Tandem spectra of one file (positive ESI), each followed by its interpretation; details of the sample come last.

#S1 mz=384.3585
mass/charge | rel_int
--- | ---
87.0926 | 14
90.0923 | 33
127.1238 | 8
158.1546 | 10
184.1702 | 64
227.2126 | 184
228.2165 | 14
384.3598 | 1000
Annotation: Small ions: 158.1546 C9H20NO+, 90.0923 C4H12NO+, 87.0926 C4H11N2+. No confident formula. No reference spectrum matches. Retention 402 s.

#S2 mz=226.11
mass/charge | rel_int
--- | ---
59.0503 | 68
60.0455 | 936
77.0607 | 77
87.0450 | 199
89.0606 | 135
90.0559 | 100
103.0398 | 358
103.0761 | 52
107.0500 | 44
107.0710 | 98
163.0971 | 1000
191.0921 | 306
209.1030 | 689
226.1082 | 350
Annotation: Small ions: 107.0710 C4H11O3+, 103.0761 C5H11O2+, 103.0398 C4H7O3+, 90.0559 C3H8NO2+, 89.0606 C4H9O2+, 87.0450 C4H7O2+, 77.0607 C3H9O2+. No confident formula. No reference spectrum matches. Retention 403 s.

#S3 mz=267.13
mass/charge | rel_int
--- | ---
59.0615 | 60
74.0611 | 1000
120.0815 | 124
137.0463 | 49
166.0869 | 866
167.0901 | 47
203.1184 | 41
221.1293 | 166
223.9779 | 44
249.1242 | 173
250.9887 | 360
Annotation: Small ions: 120.0815 C8H10N+, 74.0611 C3H8NO+. No confident formula. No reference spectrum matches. Retention 403 s.

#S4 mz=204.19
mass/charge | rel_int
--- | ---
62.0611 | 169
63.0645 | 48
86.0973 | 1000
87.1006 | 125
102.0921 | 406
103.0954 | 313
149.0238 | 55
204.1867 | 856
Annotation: No confident formula. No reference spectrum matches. Retention 406 s.

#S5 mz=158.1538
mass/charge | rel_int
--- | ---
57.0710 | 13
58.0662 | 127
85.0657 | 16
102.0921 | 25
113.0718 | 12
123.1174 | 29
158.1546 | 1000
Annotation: Small ions: 102.0921 C5H12NO+, 85.0657 C5H9O+. No confident formula. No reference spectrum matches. Retention 407 s.

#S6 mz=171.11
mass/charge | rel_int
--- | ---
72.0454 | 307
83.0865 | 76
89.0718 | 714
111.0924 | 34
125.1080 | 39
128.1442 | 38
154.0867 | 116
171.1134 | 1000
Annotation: Small ions: 89.0718 C3H9N2O+. No confident formula. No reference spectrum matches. Retention 416 s.

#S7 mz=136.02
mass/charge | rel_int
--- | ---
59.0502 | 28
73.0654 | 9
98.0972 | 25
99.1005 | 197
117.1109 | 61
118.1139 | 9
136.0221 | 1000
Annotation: Small ions: 59.0502 C3H7O+. No confident formula. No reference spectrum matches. Retention 416 s.

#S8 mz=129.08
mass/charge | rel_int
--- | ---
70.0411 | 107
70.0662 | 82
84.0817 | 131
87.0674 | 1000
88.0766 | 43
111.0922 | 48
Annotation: Small ions: 84.0817 C5H10N+, 70.0662 C4H8N+. No confident formula. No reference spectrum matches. Retention 417 s.

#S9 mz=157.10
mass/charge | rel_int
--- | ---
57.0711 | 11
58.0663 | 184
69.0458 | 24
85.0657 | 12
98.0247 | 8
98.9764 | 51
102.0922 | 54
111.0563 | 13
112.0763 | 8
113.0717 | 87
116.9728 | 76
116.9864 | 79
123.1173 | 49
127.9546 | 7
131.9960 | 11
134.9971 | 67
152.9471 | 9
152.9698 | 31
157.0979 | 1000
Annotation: Small ions: 111.0563 C5H7N2O+, 102.0922 C5H12NO+, 85.0657 C5H9O+, 69.0458 C3H5N2+. No confident formula. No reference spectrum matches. Retention 421 s.

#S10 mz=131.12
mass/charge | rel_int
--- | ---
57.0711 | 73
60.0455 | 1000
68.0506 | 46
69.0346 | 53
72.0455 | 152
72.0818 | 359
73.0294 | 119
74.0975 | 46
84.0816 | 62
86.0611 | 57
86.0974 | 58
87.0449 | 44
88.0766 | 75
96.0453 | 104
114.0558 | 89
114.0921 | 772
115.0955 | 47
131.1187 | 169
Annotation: Small ions: 114.0921 C6H12NO+, 88.0766 C4H10NO+, 86.0974 C5H12N+, 86.0611 C4H8NO+, 84.0816 C5H10N+, 72.0818 C4H10N+, 72.0455 C3H6NO+. No confident formula. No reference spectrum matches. Retention 422 s.

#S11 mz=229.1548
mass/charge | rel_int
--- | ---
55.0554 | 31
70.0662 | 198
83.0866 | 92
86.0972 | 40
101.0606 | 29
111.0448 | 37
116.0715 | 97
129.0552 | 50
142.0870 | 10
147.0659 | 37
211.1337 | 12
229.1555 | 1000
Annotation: Small ions: 142.0870 C7H12NO2+, 129.0552 C6H9O3+, 116.0715 C5H10NO2+, 111.0448 C6H7O2+, 101.0606 C5H9O2+, 86.0972 C5H12N+, 83.0866 C6H11+, 70.0662 C4H8N+. No confident formula. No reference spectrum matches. Retention 423 s.

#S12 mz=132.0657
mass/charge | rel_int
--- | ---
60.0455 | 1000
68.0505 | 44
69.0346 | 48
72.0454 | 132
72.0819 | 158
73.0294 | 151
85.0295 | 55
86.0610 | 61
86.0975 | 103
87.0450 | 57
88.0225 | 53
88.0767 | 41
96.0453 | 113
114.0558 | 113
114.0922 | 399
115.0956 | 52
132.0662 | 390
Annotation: Small ions: 114.0558 C5H8NO2+, 87.0450 C4H7O2+, 86.0610 C4H8NO+, 85.0295 C4H5O2+, 73.0294 C3H5O2+, 72.0819 C4H10N+, 72.0454 C3H6NO+. No confident formula. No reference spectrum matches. Retention 426 s.

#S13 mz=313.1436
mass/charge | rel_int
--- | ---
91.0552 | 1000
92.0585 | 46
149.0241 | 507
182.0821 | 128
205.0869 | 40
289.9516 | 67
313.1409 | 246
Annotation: Small ions: 91.0552 C7H7+. No confident formula. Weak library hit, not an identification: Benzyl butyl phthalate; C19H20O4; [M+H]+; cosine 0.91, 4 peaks. Retention 426 s.

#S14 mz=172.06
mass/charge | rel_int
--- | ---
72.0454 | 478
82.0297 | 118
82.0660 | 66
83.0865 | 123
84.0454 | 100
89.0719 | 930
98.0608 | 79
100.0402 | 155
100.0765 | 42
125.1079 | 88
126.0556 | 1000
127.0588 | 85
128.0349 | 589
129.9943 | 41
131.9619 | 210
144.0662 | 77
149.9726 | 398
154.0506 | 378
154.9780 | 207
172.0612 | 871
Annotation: Small ions: 154.0506 C7H8NO3+, 144.0662 C6H10NO3+, 128.0349 C5H6NO3+, 126.0556 C6H8NO2+, 100.0402 C4H6NO2+, 98.0608 C5H8NO+, 84.0454 C4H6NO+, 82.0660 C5H8N+, 82.0297 C4H4NO+, 72.0454 C3H6NO+. No confident formula. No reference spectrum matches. Retention 432 s.

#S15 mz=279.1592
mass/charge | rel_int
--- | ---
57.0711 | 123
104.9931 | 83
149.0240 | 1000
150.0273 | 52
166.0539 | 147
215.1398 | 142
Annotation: No confident formula. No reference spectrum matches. Retention 434 s.

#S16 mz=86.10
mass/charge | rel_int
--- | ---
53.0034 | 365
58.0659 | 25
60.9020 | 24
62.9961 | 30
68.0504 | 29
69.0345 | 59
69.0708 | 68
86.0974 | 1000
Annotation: No confident formula. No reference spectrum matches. Retention 436 s.

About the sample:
Organism or sample type: Avena barbata
Instrument: Q Exactive
Preparation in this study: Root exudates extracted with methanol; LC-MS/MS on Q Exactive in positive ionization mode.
Sample: extract: methanol; material: root exudate; time: 3 weeks; setting: hydroponic culture; method: positive mode, MS/MS, Q Exactive
Study: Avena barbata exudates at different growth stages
Tags: Plant exudates, LCMS, Avena
MassIVE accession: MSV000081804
